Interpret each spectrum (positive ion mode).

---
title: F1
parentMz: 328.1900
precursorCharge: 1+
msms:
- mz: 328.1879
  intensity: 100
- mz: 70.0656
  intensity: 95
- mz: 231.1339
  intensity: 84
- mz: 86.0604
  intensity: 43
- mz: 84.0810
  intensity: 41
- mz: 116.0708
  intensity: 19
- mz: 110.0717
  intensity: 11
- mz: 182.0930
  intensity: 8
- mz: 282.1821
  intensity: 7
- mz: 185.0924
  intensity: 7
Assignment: Low-mass fragments fit 116.0708 C5H10NO2+, 86.0604 C4H8NO+, 84.0810 C5H10N+, 70.0656 C4H8N+. Often a marker: 84.0810 (lysine or pipecolate immonium), 70.0656 (proline immonium); isomers are possible. No confident formula. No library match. RT 0.5 min.

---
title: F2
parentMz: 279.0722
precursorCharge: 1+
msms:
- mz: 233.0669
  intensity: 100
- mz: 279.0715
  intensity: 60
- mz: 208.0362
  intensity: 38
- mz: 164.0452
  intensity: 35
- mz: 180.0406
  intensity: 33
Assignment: Ion C11H11N4O5+, likely [M+H]+ of C11H10N4O5; structure open. RT 2.1 min.
Structure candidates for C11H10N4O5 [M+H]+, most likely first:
O=C(O)C1CCCN1c1ccc([N+](=O)[O-])c2nonc12 (38%)
other (62%)
Assigned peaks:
m/z 164.0452 C7H6N3O2+
m/z 180.0406 C7H6N3O3+
m/z 208.0362 C8H6N3O4+
m/z 233.0669 C10H9N4O3+
m/z 279.0715 C11H11N4O5+ (precursor)

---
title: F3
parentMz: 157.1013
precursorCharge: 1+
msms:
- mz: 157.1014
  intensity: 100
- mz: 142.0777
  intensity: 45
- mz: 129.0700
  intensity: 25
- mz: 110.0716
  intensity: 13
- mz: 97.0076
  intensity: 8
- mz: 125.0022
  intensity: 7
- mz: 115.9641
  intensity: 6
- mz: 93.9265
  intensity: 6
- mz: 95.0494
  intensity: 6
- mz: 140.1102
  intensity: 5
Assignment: Ion formula C12H13+; adduct and structure open. This scan alone may not settle the call. RT 3.6 min.
Assigned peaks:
m/z 129.0700 C10H9+
m/z 142.0777 C11H10+•
m/z 157.1014 C12H13+ (precursor)

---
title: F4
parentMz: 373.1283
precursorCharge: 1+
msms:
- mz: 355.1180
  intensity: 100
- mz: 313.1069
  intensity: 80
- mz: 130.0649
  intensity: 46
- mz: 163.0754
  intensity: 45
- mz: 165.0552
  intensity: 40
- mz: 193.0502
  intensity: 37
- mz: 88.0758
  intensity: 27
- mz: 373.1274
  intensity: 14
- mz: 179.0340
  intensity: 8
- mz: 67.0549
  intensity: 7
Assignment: Ion C20H21O7+, likely [M+H]+ of C20H20O7; structure open. This scan alone may not settle the call. RT 3.8 min.
Structure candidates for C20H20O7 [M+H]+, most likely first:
COc1cc(C=CC(=O)O)ccc1Oc1ccc(CCC(=O)O)cc1OC (in silico) (14%)
other (86%)
Assigned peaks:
m/z 67.0549 C5H7+
m/z 163.0754 C10H11O2+
m/z 165.0552 C9H9O3+
m/z 179.0340 C9H7O4+
m/z 193.0502 C10H9O4+
m/z 313.1069 C18H17O5+
m/z 355.1180 C20H19O6+
m/z 373.1274 C20H21O7+ (precursor)

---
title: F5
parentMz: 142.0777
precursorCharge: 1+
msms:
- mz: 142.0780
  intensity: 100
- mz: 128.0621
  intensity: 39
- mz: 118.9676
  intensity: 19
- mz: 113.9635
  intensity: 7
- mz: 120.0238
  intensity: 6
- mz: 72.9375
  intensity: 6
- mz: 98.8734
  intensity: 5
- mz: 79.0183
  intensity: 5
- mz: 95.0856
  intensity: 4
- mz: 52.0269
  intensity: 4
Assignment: No confident formula. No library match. RT 4.4 min.

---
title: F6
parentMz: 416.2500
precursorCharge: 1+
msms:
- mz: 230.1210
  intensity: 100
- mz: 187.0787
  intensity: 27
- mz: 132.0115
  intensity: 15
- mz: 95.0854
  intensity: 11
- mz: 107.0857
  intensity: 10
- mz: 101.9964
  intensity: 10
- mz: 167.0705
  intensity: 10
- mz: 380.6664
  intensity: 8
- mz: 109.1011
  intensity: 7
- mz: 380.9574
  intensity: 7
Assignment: Low-mass fragments fit 109.1011 C8H13+, 107.0857 C8H11+, 95.0854 C7H11+. No confident formula. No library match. RT 4.5 min.

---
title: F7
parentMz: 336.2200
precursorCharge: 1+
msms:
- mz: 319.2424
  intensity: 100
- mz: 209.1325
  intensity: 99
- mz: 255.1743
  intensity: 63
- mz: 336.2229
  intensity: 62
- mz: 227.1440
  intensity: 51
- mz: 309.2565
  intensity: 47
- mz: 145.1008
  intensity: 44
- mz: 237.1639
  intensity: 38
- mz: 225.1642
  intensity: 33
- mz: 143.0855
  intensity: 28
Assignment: Probably not a sample metabolite as such: calcium adduct ion, CaC18H34NO2+. RT 5.4 min.

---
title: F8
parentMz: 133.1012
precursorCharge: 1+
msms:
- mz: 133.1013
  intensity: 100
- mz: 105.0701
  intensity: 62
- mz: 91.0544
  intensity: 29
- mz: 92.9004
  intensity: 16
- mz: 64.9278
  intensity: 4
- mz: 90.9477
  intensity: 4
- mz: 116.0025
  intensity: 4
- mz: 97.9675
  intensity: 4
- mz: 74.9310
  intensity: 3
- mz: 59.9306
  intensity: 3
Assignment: Ion formula C10H13+; adduct and structure open. This scan alone may not settle the call. RT 5.5 min.
Assigned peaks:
m/z 91.0544 C7H7+
m/z 105.0701 C8H9+
m/z 133.1013 C10H13+ (precursor)

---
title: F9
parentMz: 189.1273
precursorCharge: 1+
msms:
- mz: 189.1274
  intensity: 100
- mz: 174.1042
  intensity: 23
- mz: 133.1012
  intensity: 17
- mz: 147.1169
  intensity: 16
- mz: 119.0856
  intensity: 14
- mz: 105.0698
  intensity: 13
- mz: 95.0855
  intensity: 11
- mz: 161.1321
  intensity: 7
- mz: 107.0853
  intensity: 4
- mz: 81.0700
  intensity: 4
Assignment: Ion formula C13H17O+; adduct and structure open. This scan alone may not settle the call. RT 6.3 min.
Assigned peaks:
m/z 81.0700 C6H9+
m/z 95.0855 C7H11+
m/z 105.0698 C8H9+
m/z 107.0853 C8H11+
m/z 119.0856 C9H11+
m/z 133.1012 C10H13+
m/z 147.1169 C11H15+
m/z 161.1321 C12H17+
m/z 174.1042 C12H14O+•
m/z 189.1274 C13H17O+ (precursor)

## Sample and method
Organism: Mus musculus
Acquired on: Q Exactive
Sample: treatment: heat-killed Mycobacterium vaccae immunization (vs vehicle); latitude and longitude as deposited: 40.10 N, 107.25 W; social defeat: SD; setting: normal light:dark cycle; time: day 62; strain: C57BL/6N; method: C18 reverse phase, positive mode, Q Exactive; material: feces
Project: ONR Primary - Stool
